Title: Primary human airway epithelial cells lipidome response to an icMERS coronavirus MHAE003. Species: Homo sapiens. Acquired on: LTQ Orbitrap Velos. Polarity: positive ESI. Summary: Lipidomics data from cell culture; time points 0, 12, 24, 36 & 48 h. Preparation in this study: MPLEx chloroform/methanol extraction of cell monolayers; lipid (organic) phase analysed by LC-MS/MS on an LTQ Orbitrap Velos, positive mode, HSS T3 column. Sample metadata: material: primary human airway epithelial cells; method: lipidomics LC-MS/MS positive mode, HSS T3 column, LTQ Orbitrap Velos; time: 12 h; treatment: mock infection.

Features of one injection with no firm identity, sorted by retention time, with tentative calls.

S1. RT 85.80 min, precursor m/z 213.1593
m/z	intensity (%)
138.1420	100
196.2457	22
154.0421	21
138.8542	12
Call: Best ion formula, uncertain: C11H21N2O2+. Much of the strong signal is not assigned to this ion.

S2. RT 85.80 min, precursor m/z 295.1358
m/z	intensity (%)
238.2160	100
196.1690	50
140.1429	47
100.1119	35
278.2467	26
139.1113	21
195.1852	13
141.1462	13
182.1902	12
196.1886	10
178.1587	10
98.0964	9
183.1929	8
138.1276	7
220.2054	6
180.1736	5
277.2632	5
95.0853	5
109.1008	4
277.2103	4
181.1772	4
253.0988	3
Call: By mass alone: 100.1119 C6H14N+, 98.0964 C6H12N+. Formula: undetermined. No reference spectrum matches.

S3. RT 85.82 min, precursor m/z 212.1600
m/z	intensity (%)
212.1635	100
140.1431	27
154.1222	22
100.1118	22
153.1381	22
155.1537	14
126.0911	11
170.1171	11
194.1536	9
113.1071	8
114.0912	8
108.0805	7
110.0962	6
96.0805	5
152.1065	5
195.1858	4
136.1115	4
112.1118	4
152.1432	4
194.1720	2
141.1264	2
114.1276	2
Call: By mass alone: 114.1276 C7H16N+, 100.1118 C6H14N+. Formula: undetermined. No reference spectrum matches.

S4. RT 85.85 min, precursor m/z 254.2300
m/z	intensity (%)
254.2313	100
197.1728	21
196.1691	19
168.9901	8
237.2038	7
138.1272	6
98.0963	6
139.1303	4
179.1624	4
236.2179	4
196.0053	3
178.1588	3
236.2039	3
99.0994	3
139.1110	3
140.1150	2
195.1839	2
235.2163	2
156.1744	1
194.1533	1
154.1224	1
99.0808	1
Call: Best ion formula, uncertain: C15H29N2O+. The selected precursor is its M+1 isotope peak.

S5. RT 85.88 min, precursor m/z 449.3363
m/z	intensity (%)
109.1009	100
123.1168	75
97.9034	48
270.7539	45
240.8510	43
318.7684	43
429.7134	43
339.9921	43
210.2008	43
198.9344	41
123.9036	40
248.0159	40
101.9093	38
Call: Best ion formula, uncertain: C26H45N2O4+. This scan alone may not settle the call.

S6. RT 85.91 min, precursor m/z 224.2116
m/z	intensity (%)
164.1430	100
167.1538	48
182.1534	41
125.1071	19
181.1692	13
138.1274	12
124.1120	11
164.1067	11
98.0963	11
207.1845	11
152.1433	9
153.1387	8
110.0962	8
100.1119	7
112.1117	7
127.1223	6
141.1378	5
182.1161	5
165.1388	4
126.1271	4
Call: C13H26N3+; most likely C13H25N3 as [M+H]+. No structure assigned.
Peaks:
  207.1845 C13H23N2+ loss of NH3
  181.1692 C11H21N2+ loss of C2H5N
  167.1538 C10H19N2+ loss of C3H7N
  165.1388 C10H17N2+ loss of C3H9N
  164.1430 C11H18N+ loss of C2H8N2
  153.1387 C9H17N2+ loss of C4H9N
  152.1433 C10H18N+ loss of C3H8N2
  141.1378 C8H17N2+ loss of C5H9N
  138.1274 C9H16N+ loss of C4H10N2
  127.1223 C7H15N2+ loss of C6H11N
  125.1071 C7H13N2+ loss of C6H13N
  124.1120 C8H14N+ loss of C5H12N2
  112.1117 C7H14N+ loss of C6H12N2
  110.0962 C7H12N+ loss of C6H14N2
  100.1119 C6H14N+ loss of C7H12N2
  98.0963 C6H12N+ loss of C7H14N2
Possible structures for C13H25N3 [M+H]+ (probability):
  CC(C)C1N2CC3(C)CN1CC(C)(C2)C3N 0.11
  something else 0.89

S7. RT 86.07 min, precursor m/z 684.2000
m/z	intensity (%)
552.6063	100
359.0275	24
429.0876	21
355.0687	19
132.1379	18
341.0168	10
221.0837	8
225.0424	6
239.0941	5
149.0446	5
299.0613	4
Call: Likely siloxane background ion.

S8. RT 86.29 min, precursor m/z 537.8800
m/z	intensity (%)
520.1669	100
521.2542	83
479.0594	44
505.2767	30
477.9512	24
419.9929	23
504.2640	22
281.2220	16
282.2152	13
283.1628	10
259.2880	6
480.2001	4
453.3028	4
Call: Likely inorganic or metal-containing ion. This scan alone may not settle the call.

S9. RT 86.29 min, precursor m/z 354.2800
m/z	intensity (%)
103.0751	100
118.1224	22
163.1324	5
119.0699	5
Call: By mass alone: 163.1324 C8H19O3+, 119.0699 C5H11O3+, 118.1224 C6H16NO+. Formula: undetermined. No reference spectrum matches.

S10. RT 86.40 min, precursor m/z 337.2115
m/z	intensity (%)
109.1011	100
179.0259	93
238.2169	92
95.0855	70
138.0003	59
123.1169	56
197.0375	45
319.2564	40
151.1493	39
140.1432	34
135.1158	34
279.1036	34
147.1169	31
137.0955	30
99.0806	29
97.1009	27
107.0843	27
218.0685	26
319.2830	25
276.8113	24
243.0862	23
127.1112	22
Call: By mass alone: 147.1169 C11H15+, 140.1432 C9H18N+, 135.1158 C10H15+, 123.1169 C9H15+, 109.1011 C8H13+, 99.0806 C6H11O+, 97.1009 C7H13+, 95.0855 C7H11+. Formula: undetermined. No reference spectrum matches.

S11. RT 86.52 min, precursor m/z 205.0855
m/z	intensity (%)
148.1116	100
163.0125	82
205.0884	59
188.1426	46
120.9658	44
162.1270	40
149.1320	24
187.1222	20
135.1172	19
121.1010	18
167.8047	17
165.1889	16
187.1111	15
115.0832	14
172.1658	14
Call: Formula: undetermined. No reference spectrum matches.

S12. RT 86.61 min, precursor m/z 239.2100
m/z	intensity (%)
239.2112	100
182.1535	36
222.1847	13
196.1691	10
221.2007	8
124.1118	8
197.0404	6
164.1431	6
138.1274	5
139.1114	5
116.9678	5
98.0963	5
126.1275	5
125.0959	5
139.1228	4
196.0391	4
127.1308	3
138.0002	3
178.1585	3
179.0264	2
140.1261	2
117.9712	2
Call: C14H27N2O+; most likely C14H26N2O as [M+H]+. No structure assigned.
Peaks:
  239.2112 C14H27N2O+ precursor
  222.1847 C14H24NO+ loss of NH3
  221.2007 C14H25N2+ loss of H2O
  196.1691 C12H22NO+ loss of C2H5N
  182.1535 C11H20NO+ loss of C3H7N
  178.1585 C12H20N+ loss of C2H7NO
  164.1431 C11H18N+ loss of C3H9NO
  139.1228 C8H15N2+ loss of C6H12O
  139.1114 C9H15O+ loss of C5H12N2
  138.1274 C9H16N+ loss of C5H11NO
  126.1275 C8H16N+ loss of C6H11NO
  125.0959 C8H13O+ loss of C6H14N2
  124.1118 C8H14N+ loss of C6H13NO
  98.0963 C6H12N+ loss of C8H15NO

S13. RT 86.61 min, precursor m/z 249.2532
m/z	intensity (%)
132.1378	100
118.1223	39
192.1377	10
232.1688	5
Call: By mass alone: 132.1378 C7H18NO+, 118.1223 C6H16NO+. Formula: undetermined. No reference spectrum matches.

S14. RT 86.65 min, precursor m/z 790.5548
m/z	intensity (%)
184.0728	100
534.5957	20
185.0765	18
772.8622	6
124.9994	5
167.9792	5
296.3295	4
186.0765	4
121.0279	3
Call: C42H81NO10P+; most likely C42H80NO10P as [M+H]+. No structure assigned. Likely class: Glycerophospholipids.
Peaks:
  534.5957 C37H76N+
  184.0728 C5H15NO4P+
  124.9994 C2H6O4P+

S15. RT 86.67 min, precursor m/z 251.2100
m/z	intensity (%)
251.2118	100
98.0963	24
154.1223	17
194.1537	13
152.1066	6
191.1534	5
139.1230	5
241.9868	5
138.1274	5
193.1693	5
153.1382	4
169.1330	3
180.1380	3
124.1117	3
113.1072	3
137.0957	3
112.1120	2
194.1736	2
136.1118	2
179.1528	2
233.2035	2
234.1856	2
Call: Candidate ion formulas, none certain: C15H27N2O+ (88% of fragment height). If right, neutral C15H26N2O, [M+H]+. If C15H27N2O+: main product ions: 234.1856 C15H24NO+, 194.1537 C12H20NO+, 193.1693 C12H21N2+, 191.1534 C12H19N2+, 180.1380 C11H18NO+, 179.1528 C11H19N2+, 169.1330 C9H17N2O+, 154.1223 C9H16NO+, 153.1382 C9H17N2+, 152.1066 C9H14NO+, 139.1230 C8H15N2+, 138.1274 C9H16N+, 137.0957 C9H13O+, 136.1118 C9H14N+, 124.1117 C8H14N+, 113.1072 C6H13N2+, 112.1120 C7H14N+, 98.0963 C6H12N+. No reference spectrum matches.

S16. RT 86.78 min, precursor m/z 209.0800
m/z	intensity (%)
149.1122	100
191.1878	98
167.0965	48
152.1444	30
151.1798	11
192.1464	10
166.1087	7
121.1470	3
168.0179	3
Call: Best ion formula, uncertain: C11H13O4+. This scan alone may not settle the call. Much of the strong signal is not assigned to this ion.

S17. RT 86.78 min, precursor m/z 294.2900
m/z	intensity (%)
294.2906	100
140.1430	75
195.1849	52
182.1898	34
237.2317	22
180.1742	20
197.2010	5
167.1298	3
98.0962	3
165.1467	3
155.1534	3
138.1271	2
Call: C18H36N3+; most likely C18H35N3 as [M+H]+. No structure assigned.
Peaks:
  294.2906 C18H36N3+ precursor
  237.2317 C15H29N2+ loss of C3H7N
  197.2010 C12H25N2+ loss of C6H11N
  195.1849 C12H23N2+ loss of C6H13N
  182.1898 C12H24N+ loss of C6H12N2
  180.1742 C12H22N+ loss of C6H14N2
  140.1430 C9H18N+ loss of C9H18N2

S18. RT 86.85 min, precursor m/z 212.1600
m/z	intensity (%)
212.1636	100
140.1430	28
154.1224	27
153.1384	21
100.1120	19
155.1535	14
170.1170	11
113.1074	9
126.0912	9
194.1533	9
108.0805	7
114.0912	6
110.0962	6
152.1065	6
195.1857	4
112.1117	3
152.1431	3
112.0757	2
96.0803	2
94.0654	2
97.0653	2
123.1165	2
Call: By mass alone: 100.1120 C6H14N+. Formula: undetermined. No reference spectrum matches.

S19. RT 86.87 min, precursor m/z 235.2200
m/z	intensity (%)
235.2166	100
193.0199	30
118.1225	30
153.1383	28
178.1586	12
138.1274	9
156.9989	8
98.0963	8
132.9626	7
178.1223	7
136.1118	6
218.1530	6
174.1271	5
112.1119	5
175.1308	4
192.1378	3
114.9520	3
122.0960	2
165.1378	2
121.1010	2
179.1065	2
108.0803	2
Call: Formula: undetermined. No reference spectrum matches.

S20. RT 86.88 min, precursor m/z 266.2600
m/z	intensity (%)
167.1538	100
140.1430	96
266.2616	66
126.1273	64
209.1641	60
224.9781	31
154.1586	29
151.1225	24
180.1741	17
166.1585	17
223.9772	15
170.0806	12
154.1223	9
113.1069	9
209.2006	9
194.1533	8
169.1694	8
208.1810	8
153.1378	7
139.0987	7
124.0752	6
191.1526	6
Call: By mass alone: 169.1694 C10H21N2+, 167.1538 C10H19N2+, 166.1585 C11H20N+, 154.1586 C10H20N+, 153.1378 C9H17N2+, 151.1225 C9H15N2+, 140.1430 C9H18N+, 126.1273 C8H16N+, 113.1069 C6H13N2+. Formula: undetermined. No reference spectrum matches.

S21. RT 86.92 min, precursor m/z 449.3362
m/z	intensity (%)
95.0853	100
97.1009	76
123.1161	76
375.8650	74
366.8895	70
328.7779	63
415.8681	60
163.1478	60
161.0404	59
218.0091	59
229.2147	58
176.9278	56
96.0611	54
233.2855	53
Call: Best ion formula, uncertain: C26H45N2O4+.

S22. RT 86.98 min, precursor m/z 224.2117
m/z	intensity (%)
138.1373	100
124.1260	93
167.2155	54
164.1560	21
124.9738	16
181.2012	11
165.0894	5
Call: Composition C13H26N3+; not identified further. This scan alone may not settle the call. Much of the strong signal is not assigned to this ion.
